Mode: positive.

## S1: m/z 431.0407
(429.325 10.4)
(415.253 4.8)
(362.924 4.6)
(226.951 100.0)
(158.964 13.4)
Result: Reads as inorganic or metal-containing ion. (p = 0.80). RT = 723 s

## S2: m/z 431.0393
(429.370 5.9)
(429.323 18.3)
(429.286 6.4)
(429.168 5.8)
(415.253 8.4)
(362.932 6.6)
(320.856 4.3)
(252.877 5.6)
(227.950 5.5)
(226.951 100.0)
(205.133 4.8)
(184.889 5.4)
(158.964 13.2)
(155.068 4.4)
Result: Reads as inorganic or metal-containing ion. A better scan would help confirm this. (p = 0.66). RT = 636 s

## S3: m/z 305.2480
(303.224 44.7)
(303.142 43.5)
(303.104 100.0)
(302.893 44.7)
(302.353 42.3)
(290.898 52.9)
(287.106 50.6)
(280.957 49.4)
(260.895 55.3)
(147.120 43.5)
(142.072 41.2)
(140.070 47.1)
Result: Ion formula C20H33O2+; adduct and structure open. A better scan would help confirm this. RT = 558 s

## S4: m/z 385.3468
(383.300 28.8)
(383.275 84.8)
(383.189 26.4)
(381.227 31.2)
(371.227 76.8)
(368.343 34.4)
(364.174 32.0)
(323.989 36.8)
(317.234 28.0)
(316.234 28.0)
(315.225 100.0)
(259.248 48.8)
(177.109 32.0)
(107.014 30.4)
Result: Tentative composition C27H45O+. A better scan would help confirm this. RT = 563 s

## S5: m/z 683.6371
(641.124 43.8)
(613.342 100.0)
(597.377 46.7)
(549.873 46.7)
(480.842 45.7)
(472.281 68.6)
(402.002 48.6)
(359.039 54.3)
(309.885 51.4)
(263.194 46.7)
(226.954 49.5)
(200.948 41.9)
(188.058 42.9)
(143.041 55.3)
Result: Tentative composition C42H84NO5+. What was isolated is the M+1 isotope of that ion. RT = 599 s

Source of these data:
Species: Cyanobacteria
Acquired on: maXis
Preparation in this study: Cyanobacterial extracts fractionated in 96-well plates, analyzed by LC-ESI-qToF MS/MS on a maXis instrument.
Method: LC-ESI-qToF MS/MS, maXis
Title: Cyanobacteria
